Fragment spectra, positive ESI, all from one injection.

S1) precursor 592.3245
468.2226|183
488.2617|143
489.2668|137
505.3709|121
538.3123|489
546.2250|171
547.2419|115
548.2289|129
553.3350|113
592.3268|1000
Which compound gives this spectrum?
The ion is C33H47NNaO7+. Another ion of the same compound would help confirm this. Retention time: 4.6 min.

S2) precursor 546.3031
156.0293|124 = C6H6NO4+
175.1172|31
413.2728|122
414.2742|33
431.2775|107 = C24H40NaO5+
432.2845|44 = C24H41NaO5+•
449.2862|27
495.3231|87 = C27H45NO7+•
528.2912|46
546.3041|1000 = C28H45NNaO8+ (precursor)
Best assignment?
[M+Na]+ of C28H45NO8; a weak lead is Asp-CA, CC(CCC(=O)NC(CC(=O)O)C(=O)O)C1CCC2C3C(O)CC4CC(O)CCC4(C)C3CC(O)C12C or something close to it. Retention time: 4.2 min.

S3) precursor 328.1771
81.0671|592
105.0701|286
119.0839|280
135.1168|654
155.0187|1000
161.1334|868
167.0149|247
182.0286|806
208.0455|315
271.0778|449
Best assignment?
Low-mass fragments fit 161.1334 C12H17+, 135.1168 C10H15+, 105.0701 C8H9+. Formula: undetermined. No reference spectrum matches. Retention time: 4.1 min.

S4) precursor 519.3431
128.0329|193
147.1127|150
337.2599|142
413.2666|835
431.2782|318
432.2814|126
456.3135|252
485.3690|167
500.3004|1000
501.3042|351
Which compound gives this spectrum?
Ion formula probably C29H47N2O6+. Retention time: 4.2 min.

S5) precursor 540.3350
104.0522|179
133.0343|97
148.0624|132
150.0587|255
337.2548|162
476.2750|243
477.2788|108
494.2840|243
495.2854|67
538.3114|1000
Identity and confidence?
The ion is C29H50NO6S+. Much of the strong signal is not assigned to this ion. Retention time: 4.6 min.

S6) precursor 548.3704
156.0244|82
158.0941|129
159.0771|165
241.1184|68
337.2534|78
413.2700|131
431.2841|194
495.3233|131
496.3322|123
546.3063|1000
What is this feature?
Low-mass fragments fit 159.0771 C6H11N2O3+. Formula: undetermined. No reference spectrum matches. Retention time: 4.2 min.

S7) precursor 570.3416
134.0449|143 = C4H8NO4+
152.0715|640 = C8H10NO2+
161.1326|155 = C12H17+
181.0519|384
198.0772|1000 = C9H12NO4+
337.2562|151
466.2654|157
472.3036|229
484.2725|150 = C28H38NO6+ (loss of C5H10O)
530.3107|143
What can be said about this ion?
The ion is C33H48NO7+. This scan alone may not settle the call. Retention time: 4.5 min.
Structure candidates for C33H47NO7 [M+H]+, most likely first: CC(CCC(=O)NC(Cc1ccc(O)c(O)c1)C(=O)O)C1CCC2C3CCC4CC(O)CCC4(C)C3CC(=O)C12C (in silico): 0.08; CC(CCC(=O)NC(Cc1ccc(O)c(O)c1)C(=O)O)C1CCC2C3C(O)CC4CC(=O)CCC4(C)C3CCC12C (in silico): 0.06; CC(CCC(=O)NC(Cc1ccc(O)c(O)c1)C(=O)O)C1CCC2C3C(=O)CC4CC(O)CCC4(C)C3CCC12C (in silico): 0.03; none of these: 0.83

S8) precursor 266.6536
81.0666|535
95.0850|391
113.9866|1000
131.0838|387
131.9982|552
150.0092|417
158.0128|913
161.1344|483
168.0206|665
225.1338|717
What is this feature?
Formula: undetermined. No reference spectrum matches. Retention time: 4.6 min.

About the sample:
Acquired on: maXis
Run type: standard
Material: synthetic conjugated bile acid mixture (bile acids CA, CDCA, DCA, HDCA, UDCA, muricholic acids with amino acids)
Method: maXis Q-ToF LC-MS/MS
Title: Synthetic Conjugated Bile Acid Mixtures qtof
